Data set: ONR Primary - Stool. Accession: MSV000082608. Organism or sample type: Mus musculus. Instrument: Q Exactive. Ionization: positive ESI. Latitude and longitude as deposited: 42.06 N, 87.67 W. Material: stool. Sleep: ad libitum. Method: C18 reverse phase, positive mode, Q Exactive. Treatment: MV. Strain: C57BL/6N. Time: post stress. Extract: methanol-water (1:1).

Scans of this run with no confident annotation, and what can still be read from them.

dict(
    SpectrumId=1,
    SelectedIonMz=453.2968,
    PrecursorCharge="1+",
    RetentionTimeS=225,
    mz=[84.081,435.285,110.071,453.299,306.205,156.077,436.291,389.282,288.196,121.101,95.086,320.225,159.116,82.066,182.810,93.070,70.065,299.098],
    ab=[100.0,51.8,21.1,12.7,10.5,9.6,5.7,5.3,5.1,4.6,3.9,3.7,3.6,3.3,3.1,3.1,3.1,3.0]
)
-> Precursor loses H2O to 435.285. Small ions: 110.071 C5H8N3+, 84.081 C5H10N+. Possible markers: 110.071 (histidine immonium), 84.081 (lysine or pipecolate immonium). Ranked ion formulas (unconfirmed): C25H37N6O2+ (80% of fragment height). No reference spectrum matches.

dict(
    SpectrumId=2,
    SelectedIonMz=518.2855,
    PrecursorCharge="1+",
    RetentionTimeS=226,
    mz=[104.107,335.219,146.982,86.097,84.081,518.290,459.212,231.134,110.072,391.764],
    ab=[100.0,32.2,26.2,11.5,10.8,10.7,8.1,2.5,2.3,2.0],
    ion=["C5H14NO+","C18H32NaO4+ loss of C5H14NO4P","C2H5NaO4P+","C5H12N+","C5H10N+","C23H46NNaO8P+ precursor","C20H37NaO8P+ loss of C3H9N","","",""]
)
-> Ion C23H46NNaO8P+, likely [M+Na]+ of C23H46NO8P; structure open. Class: Glycerophospholipids. Estimated probability 0.81.

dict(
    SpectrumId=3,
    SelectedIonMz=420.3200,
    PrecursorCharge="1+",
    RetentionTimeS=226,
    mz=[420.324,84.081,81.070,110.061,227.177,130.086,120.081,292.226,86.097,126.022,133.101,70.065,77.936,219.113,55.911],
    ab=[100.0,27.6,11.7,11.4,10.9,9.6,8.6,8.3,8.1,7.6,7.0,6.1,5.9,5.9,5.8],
    ion=["C24H42N3O3+ precursor","C5H10N+","C6H9+","C6H8NO+","","C6H12NO2+","C8H10N+","","C5H12N+","","C10H13+","C4H8N+","","C12H15N2O2+",""]
)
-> Ion formula probably C24H42N3O3+. A better scan would help confirm this. Estimated probability 0.71.

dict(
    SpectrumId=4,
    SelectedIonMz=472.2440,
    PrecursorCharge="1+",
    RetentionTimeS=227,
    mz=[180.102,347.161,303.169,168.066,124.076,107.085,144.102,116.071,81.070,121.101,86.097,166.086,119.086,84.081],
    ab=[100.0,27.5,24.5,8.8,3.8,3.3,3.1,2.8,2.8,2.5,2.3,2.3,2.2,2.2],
    ion=["C10H14NO2+","C18H23N2O5+ loss of C7H11NO","C17H23N2O3+ loss of C8H11NO3","C8H10NO3+","","","","","","","","","",""]
)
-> Ion formula probably C25H34N3O6+. This ion alone may not settle the call. Estimated probability 0.87.

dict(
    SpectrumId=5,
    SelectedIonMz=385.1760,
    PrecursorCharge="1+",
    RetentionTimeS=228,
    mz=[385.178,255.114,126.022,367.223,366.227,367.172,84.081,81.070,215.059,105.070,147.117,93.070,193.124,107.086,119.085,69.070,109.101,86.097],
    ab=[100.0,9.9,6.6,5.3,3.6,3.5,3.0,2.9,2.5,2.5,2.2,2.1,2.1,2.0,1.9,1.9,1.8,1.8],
    ion=["C21H25N2O5+ precursor","","","","","","C5H10N+","C6H9+","","C8H9+","C11H15+","C7H9+","","C8H11+","C9H11+","C5H9+","C8H13+","C5H12N+"]
)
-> Composition C21H25N2O5+; not identified further. A better scan would help confirm this. Estimated probability 0.90.

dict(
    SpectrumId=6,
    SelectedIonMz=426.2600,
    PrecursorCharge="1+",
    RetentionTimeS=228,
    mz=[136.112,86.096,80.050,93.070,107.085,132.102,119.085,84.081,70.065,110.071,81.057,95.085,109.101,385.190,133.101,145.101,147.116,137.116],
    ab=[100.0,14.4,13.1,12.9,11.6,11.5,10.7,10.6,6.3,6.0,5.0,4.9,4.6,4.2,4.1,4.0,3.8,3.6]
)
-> Small ions: 136.112 C9H14N+, 132.102 C6H14NO2+, 119.085 C9H11+, 110.071 C5H8N3+, 107.085 C8H11+, 93.070 C7H9+, 86.096 C5H12N+, 84.081 C5H10N+, 80.050 C5H6N+, 70.065 C4H8N+. Ranked ion formulas (unconfirmed): C21H36N3O6+ (90% of fragment height); C19H41NO7P+ (86% of fragment height). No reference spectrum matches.

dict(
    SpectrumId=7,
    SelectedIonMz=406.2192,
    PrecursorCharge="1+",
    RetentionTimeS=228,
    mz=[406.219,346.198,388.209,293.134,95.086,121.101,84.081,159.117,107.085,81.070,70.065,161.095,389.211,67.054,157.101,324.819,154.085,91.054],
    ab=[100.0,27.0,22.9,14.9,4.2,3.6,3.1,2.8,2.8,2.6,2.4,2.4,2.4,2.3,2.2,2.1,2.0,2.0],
    ion=["C20H33NNaO6+ precursor","C18H29NNaO4+ loss of C2H4O2","C20H31NNaO5+ loss of H2O","","C7H11+","C9H13+","C5H10N+","C12H15+","C8H11+","C6H9+","C4H8N+","C11H13O+","","C5H7+","C12H13+","","C6H13NNaO2+","C7H7+"]
)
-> Ion formula probably C20H33NNaO6+. Estimated probability 0.74.

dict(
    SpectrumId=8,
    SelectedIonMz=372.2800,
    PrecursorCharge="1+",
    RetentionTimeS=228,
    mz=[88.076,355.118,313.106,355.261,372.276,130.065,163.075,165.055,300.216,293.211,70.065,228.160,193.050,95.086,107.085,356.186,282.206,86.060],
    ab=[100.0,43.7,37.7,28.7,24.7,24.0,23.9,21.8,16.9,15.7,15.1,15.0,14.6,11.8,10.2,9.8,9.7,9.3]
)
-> Small ions: 130.065 C9H8N+, 107.085 C8H11+, 95.086 C7H11+, 88.076 C4H10NO+, 86.060 C4H8NO+, 70.065 C4H8N+. Possible markers: 130.065 (indole methylene), 70.065 (proline immonium). Formula: undetermined. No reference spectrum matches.

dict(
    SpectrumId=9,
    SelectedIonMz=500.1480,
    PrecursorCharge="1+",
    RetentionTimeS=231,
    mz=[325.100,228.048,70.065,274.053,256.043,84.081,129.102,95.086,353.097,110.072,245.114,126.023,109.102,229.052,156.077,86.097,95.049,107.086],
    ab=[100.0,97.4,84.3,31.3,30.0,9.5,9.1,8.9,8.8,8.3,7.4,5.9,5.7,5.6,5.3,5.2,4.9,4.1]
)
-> Small ions: 129.102 C6H13N2O+, 109.102 C8H13+, 95.086 C7H11+, 86.097 C5H12N+, 84.081 C5H10N+, 70.065 C4H8N+. Possible markers: 70.065 (proline immonium). Ranked ion formulas (unconfirmed): C24H26N3O7S+ (94% of fragment height). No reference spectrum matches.

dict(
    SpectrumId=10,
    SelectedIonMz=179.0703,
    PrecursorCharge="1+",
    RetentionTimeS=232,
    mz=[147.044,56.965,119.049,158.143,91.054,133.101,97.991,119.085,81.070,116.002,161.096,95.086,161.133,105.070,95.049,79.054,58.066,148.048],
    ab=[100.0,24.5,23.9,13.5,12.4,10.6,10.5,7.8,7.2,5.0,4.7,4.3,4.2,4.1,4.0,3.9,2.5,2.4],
    ion=["C9H7O2+ loss of CH4O","","C8H7O+ loss of C2H4O2","","C7H7+ loss of C3H4O3","","","","C6H9+ loss of C4H2O3","","","C7H11+ loss of C3O3","","C8H9+ loss of C2H2O3","","","",""]
)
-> [M+H]+ of C10H10O3; best candidate, uncertain: Methyl 4-hydroxycinnamate, COC(=O)C=Cc1ccc(O)cc1. Class: Cinnamic acids and derivatives. Estimated probability 0.63.
Possible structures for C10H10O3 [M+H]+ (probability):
Methyl 4-hydroxycinnamate, COC(=O)C=Cc1ccc(O)cc1, p=63%
methyl (2E)-3-(3-hydroxyphenyl)acrylate, COC(=O)C=Cc1cccc(O)c1, p=4%
none of these, p=33%

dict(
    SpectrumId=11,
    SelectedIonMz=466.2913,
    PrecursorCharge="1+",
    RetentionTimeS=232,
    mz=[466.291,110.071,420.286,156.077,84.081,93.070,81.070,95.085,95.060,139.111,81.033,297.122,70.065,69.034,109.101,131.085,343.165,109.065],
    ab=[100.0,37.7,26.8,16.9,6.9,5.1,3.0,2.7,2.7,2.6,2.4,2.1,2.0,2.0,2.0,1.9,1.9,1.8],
    ion=["C24H40N3O6+ precursor","C5H8N3+","C23H38N3O4+ loss of CH2O2","C6H10N3O2+","C5H10N+","C7H9+","C6H9+","C7H11+","C5H7N2+","C9H15O+","C5H5O+","","C4H8N+","C4H5O+","C8H13+","C10H11+","","C7H9O+"]
)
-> Ion formula probably C24H40N3O6+. Estimated probability 0.64.

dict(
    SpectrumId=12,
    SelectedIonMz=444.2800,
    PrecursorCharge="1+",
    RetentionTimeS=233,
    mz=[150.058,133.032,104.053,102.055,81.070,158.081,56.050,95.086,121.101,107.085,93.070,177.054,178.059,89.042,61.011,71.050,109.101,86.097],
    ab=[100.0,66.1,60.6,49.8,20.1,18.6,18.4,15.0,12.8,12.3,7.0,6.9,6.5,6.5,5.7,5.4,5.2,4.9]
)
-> Small ions: 121.101 C9H13+, 109.101 C8H13+, 107.085 C8H11+, 102.055 C4H8NO2+, 95.086 C7H11+, 93.070 C7H9+, 81.070 C6H9+, 71.050 C4H7O+, 56.050 C3H6N+. Formula: undetermined. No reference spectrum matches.

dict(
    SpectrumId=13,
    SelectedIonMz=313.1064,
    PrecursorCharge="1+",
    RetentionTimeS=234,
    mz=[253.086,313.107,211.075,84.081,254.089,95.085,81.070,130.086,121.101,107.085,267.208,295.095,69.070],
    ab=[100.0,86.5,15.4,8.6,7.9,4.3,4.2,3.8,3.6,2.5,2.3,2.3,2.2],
    ion=["C16H13O3+ loss of C2H4O2","C18H17O5+ precursor","C14H11O2+ loss of C4H6O3","","","C7H11+","C6H9+","","","","","",""]
)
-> Ion formula probably C18H17O5+. Estimated probability 0.63.
Possible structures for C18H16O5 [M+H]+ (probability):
Combretastatin D-1, O=C1CCc2ccc(O)c(c2)Oc2ccc(cc2)C2OC2CO1, p=26%
O=C1CCc2ccc(O)c(c2)Oc2cccc(c2)C2OC2CO1, p=4%
none of these, p=70%

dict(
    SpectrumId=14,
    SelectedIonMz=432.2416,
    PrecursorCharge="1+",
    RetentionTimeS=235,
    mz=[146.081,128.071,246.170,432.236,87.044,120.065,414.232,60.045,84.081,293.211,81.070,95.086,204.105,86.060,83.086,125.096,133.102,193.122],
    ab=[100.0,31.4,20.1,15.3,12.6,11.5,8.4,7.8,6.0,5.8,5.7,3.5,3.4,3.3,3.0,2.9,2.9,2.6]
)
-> Ranked ion formulas (unconfirmed): C21H38NO6S+ (100% of fragment height). If right, neutral C21H37NO6S, [M+H]+. Assuming C21H38NO6S+: fragments: 414.232 C21H36NO5S+, 293.211 C18H29O3+, 246.170 C12H24NO4+, 146.081 C6H12NO3+, 128.071 C6H10NO2+, 120.065 C4H10NO3+, 87.044 C4H7O2+, 84.081 C5H10N+, 81.070 C6H9+, 60.045 C2H6NO+. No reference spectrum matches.

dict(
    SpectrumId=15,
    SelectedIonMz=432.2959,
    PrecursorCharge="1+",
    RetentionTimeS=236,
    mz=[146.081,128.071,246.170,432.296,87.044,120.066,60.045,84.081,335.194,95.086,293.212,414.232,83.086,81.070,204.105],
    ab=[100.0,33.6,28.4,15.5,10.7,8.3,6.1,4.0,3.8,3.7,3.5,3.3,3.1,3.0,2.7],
    ion=["C6H12NO3+","C6H10NO2+","C12H24NO4+ loss of C10H18O3","C22H42NO7+ precursor","C4H7O2+","C4H10NO3+","C2H6NO+","","","","","","","",""]
)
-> Ion formula probably C22H42NO7+. A better scan would help confirm this. Estimated probability 0.73.

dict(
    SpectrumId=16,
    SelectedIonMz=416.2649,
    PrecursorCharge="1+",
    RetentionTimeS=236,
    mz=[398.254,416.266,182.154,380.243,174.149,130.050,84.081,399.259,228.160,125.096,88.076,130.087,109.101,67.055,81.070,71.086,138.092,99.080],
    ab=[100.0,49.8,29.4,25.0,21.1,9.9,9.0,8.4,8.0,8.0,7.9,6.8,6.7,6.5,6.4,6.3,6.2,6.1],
    ion=["C21H36NO6+ loss of H2O","C21H38NO7+ precursor","C11H20NO+","C21H34NO5+ loss of 2 H2O","C9H20NO2+","C5H8NO3+","C5H10N+","","C12H22NO3+ loss of C9H16O4","C8H13O+","C4H10NO+","C6H12NO2+","C8H13+","C5H7+","C6H9+","C5H11+","C8H12NO+","C6H11O+"]
)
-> Ion formula probably C21H38NO7+. Estimated probability 0.50.

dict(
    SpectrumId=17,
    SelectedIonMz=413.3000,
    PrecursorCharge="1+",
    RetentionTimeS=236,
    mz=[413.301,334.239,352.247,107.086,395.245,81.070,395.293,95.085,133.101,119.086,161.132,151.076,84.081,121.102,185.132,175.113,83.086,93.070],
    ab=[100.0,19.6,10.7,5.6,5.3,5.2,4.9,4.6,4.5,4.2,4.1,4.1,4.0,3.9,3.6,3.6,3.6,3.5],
    ion=["C22H41N2O5+ precursor","C20H32NO3+ loss of C2H9NO2","C20H34NO4+ loss of C2H7NO","C8H11+","","C6H9+","","C7H11+","C10H13+","C9H11+","C12H17+","C9H11O2+","C5H10N+","C9H13+","C14H17+","","C6H11+","C7H9+"]
)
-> Ion formula probably C22H41N2O5+. A better scan would help confirm this. Estimated probability 0.79.

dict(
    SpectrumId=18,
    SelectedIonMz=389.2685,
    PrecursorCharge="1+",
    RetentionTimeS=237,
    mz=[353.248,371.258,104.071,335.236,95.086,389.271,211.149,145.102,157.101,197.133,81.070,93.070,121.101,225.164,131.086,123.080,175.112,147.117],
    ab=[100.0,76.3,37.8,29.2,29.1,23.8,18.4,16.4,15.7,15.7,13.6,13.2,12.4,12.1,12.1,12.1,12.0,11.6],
    ion=["C24H33O2+ loss of 2 H2O","C24H35O3+ loss of H2O","","C24H31O+ loss of 3 H2O","C7H11+","C24H37O4+ precursor","C16H19+ loss of C8H18O4","C11H13+","C12H13+","C15H17+ loss of C9H20O4","C6H9+","C7H9+","C9H13+","C17H21+ loss of C7H16O4","C10H11+","C8H11O+","C12H15O+","C11H15+"]
)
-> [M+H-2H2O]+ of C24H40O6; probably CC(CCC(=O)O)C1CCC2C3C(O)C(O)C4CC(O)CCC4(C)C3CC(O)C12C or a near isomer. Class: Steroids and steroid derivatives. Estimated probability 0.83.
Possible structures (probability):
3beta,7alpha,12alpha-Trihydroxychol-5-en-24-oic Acid, CC(CCC(=O)O)C1CCC2C3C(O)C=C4CC(O)CCC4(C)C3CC(O)C12C as [M+H-H2O]+, p=11%
CC(CCC(=O)O)C1CCC2C3C(O)C(O)C4CC(O)CCC4(C)C3CC(O)C12C as [M+H-2H2O]+, p=5%
CC(CCC(=O)O)C1CCC2C3C(=O)C(O)C4CC(O)CCC4(C)C3CCC12C as [M+H-H2O]+, p=4%
none of these, p=80%

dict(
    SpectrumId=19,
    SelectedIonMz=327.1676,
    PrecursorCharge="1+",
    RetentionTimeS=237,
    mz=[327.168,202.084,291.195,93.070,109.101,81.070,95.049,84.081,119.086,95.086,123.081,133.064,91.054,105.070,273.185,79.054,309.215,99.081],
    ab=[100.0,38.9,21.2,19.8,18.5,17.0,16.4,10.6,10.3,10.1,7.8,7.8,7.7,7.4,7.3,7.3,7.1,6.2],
    ion=["C17H24N2NaO3+ precursor","C10H13NNaO2+ loss of C7H11NO","","C7H9+","C8H13+","C6H9+","C6H7O+","C5H10N+","C9H11+","C7H11+","C8H11O+","C9H9O+ loss of C8H15N2NaO2","C7H7+","C8H9+","","C6H7+","","C6H11O+"]
)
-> Ion formula probably C17H24N2NaO3+. A better scan would help confirm this. Estimated probability 0.81.

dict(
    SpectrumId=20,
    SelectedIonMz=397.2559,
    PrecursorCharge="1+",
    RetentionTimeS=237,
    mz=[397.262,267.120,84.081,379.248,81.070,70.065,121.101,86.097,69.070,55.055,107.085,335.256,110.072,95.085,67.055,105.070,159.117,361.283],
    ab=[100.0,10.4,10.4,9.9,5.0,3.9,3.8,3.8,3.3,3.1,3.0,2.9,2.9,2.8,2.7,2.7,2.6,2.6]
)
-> Small ions: 159.117 C12H15+, 121.101 C9H13+, 107.085 C8H11+, 105.070 C8H9+, 95.085 C7H11+, 86.097 C5H12N+, 84.081 C5H10N+, 81.070 C6H9+, 70.065 C4H8N+, 69.070 C5H9+, 67.055 C5H7+, 55.055 C4H7+. Possible markers: 86.097 (leucine or isoleucine immonium), 84.081 (lysine or pipecolate immonium), 70.065 (proline immonium). Formula: undetermined. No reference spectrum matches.

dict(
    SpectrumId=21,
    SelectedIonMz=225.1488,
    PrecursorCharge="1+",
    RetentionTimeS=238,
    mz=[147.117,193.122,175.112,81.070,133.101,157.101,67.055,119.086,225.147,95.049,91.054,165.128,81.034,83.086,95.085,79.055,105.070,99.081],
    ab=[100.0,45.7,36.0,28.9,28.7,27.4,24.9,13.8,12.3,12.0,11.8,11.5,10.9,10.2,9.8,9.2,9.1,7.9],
    ion=["C11H15+ loss of C2H6O3","C12H17O2+ loss of CH4O","C12H15O+ loss of CH6O2","C6H9+ loss of C7H12O3","C10H13+ loss of C3H8O3","C12H13+ loss of CH8O3","C5H7+ loss of C8H14O3","C9H11+ loss of C4H10O3","C13H21O3+ precursor","C6H7O+ loss of C7H14O2","C7H7+ loss of C6H14O3","C11H17O+ loss of C2H4O2","C5H5O+ loss of C8H16O2","C6H11+ loss of C7H10O3","C7H11+ loss of C6H10O3","C6H7+ loss of C7H14O3","C8H9+ loss of C5H12O3","C6H11O+ loss of C7H10O2"]
)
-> Ion C13H21O3+, likely [M+H]+ of C13H20O3; structure open. Estimated probability 0.75.
Possible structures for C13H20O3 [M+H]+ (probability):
Methyl jasmonate, CCC=CCC1C(=O)CCC1CC(=O)OC, p=7%
methyl 7-(5-oxocyclopenten-1-yl)heptanoate, COC(=O)CCCCCCC1=CCCC1=O, p=7%
none of these, p=86%

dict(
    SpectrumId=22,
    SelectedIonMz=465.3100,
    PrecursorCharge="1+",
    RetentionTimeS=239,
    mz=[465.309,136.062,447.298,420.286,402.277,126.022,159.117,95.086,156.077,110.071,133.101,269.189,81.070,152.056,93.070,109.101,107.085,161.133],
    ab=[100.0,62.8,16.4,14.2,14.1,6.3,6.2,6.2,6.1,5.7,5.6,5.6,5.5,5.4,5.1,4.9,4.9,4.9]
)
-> Small ions: 161.133 C12H17+, 159.117 C12H15+, 156.077 C6H10N3O2+, 133.101 C10H13+, 110.071 C5H8N3+, 109.101 C8H13+, 107.085 C8H11+, 95.086 C7H11+, 93.070 C7H9+, 81.070 C6H9+. Formula: undetermined. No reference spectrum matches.

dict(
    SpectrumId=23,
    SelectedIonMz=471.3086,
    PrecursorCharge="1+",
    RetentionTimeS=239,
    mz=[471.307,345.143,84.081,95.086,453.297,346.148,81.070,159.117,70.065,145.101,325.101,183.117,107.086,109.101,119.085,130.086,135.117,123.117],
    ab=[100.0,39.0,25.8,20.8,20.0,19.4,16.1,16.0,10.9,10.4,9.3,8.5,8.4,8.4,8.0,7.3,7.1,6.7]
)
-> Precursor loses H2O to 453.297. Small ions: 159.117 C12H15+, 145.101 C11H13+, 135.117 C10H15+, 130.086 C6H12NO2+, 123.117 C9H15+, 119.085 C9H11+, 109.101 C8H13+, 107.086 C8H11+, 95.086 C7H11+, 84.081 C5H10N+, 81.070 C6H9+, 70.065 C4H8N+. Possible markers: 84.081 (lysine or pipecolate immonium), 70.065 (proline immonium). Formula: undetermined. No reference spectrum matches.

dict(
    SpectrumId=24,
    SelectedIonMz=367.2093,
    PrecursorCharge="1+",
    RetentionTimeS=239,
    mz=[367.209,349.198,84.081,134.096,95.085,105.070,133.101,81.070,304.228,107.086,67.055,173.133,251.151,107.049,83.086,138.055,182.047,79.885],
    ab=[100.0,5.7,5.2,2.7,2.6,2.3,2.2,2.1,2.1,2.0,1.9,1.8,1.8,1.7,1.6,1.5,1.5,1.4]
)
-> Precursor loses H2O to 349.198. Small ions: 173.133 C13H17+, 134.096 C9H12N+, 133.101 C10H13+, 107.086 C8H11+, 107.049 C7H7O+, 105.070 C8H9+, 95.085 C7H11+, 84.081 C5H10N+, 83.086 C6H11+, 81.070 C6H9+, 67.055 C5H7+. Possible markers: 84.081 (lysine or pipecolate immonium). Formula: undetermined. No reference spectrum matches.

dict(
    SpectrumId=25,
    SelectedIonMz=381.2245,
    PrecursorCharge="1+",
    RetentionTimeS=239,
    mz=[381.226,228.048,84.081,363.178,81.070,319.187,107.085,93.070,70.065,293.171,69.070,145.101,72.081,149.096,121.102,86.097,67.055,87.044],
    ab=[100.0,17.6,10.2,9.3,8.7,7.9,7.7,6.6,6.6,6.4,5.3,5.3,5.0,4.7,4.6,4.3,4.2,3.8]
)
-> Small ions: 149.096 C10H13O+, 145.101 C11H13+, 121.102 C9H13+, 107.085 C8H11+, 93.070 C7H9+, 87.044 C4H7O2+, 86.097 C5H12N+, 84.081 C5H10N+, 81.070 C6H9+, 72.081 C4H10N+, 70.065 C4H8N+, 69.070 C5H9+, 67.055 C5H7+. Possible markers: 86.097 (leucine or isoleucine immonium), 84.081 (lysine or pipecolate immonium), 70.065 (proline immonium). Formula: undetermined. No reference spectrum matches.
